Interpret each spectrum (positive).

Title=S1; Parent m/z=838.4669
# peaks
163.0370;525
183.1476;455
211.1428;478 <C9H17N5O+•>
430.1739;461
555.2885;461
725.3867;1399
726.3840;496
835.2915;536
835.4011;909
836.3818;746
838.4683;10000 <C41H65N7NaO10+ precursor>
$$$$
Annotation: Likely formula C41H65N7O10 ([M+Na]+, ion C41H65N7NaO10+). This scan alone may not settle the call. It comes off at 5.5 min.

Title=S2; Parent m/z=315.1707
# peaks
107.0518;316
137.0702;309
138.0787;2258 <C7H10N2O+•>
151.0851;419
152.0954;414
166.1109;331
167.1177;10000 <C9H15N2O+>
168.1201;881
271.1815;1133 <C17H23N2O+ loss of CO2>
315.1710;1671 <C18H23N2O3+ precursor>
$$$$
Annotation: Tentative composition C18H23N2O3+. It comes off at 5.6 min.

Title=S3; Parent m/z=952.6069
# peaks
225.1235;6099 <C11H17N2O3+>
310.2110;1901 <C14H26N6O2+•>
338.2068;8887 <C17H28N3O4+>
339.2109;2118
393.2490;1907
437.2774;6045
438.2745;2092 <C26H36N3O3+>
520.3126;7051
521.3187;1990
538.3250;4197
539.3239;1593 <C30H43N4O5+>
619.3835;9214
620.3897;3857
637.3884;3167
708.4289;10000 <C34H58N7O9+>
709.4291;4670 <C37H61N2O11+>
821.5167;2213
822.5155;1721
$$$$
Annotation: Tentative composition C46H82N9O12+. It comes off at 5.7 min.

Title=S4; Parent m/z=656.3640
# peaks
70.0667;691
156.1026;395
183.1481;526
217.1332;493 <C13H17N2O+>
225.1598;336
229.1547;10000 <C11H21N2O3+>
230.1590;1174
281.1489;4895 <C14H21N2O4+>
282.1566;640 <C12H20N5O3+>
428.2223;399
$$$$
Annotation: Tentative composition C34H50N5O8+. It comes off at 5.7 min.

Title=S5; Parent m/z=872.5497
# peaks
86.0975;1996
120.0814;381
155.0787;910
214.1422;901
227.1746;569 <C12H23N2O2+>
299.2349;677
320.1614;3386
321.1628;1130
327.2287;10000
328.2325;2301
433.2464;596
438.2949;350
440.3130;7681
441.3148;2390
553.3923;1833 <C24H53N6O8+>
554.4008;695
$$$$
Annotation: Likely formula C45H73N7O10 ([M+H]+, ion C45H74N7O10+). Likely class: Carboxylic acids and derivatives. It comes off at 6.2 min.

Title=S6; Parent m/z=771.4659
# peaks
70.0663;584
86.0971;1400 <C5H12N+>
127.0876;403
155.0820;1322 <C7H11N2O2+>
198.1483;398
223.1066;439
279.1698;506 <C15H23N2O3+>
320.1612;10000 <C16H22N3O4+>
321.1629;1870
322.1701;403
325.2140;615 <C18H25N6+>
339.2289;1912
340.2332;811
433.2383;496 <C28H33O4+>
452.3088;527 <C19H42N5O7+>
$$$$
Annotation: Tentative composition C40H63N6O9+. It comes off at 6.6 min.

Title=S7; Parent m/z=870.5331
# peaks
86.0970;2043 <C5H12N+>
155.0810;1549 <C7H11N2O2+>
223.1068;397
297.2167;1316 <C16H29N2O3+>
298.2182;300
320.1608;9116
321.1622;1655
325.2123;8931 <C17H29N2O4+>
326.2161;1783
433.2440;750
434.2447;304
438.2968;10000
439.3008;3499
440.3051;461
551.3806;2803
552.3863;917
$$$$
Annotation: Tentative composition C45H72N7O10+. It comes off at 6.7 min.

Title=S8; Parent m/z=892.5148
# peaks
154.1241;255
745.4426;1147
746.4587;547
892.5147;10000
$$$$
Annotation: Tentative composition C45H71N7NaO10+. This scan alone may not settle the call. It comes off at 6.7 min.

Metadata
Source given for the study: food metagenome
MS platform: maXis
Preparation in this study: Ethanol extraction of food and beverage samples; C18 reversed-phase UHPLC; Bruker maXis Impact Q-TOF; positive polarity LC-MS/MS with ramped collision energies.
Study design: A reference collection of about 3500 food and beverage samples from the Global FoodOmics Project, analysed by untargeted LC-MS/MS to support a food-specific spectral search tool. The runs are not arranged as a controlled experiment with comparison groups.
Run details: method: C18 RP-UHPLC, Bruker maXis Impact Q-TOF, positive mode LC-MS/MS; extract: ethanol; material: food and beverage
Study: Global Foodomics dataset 3500
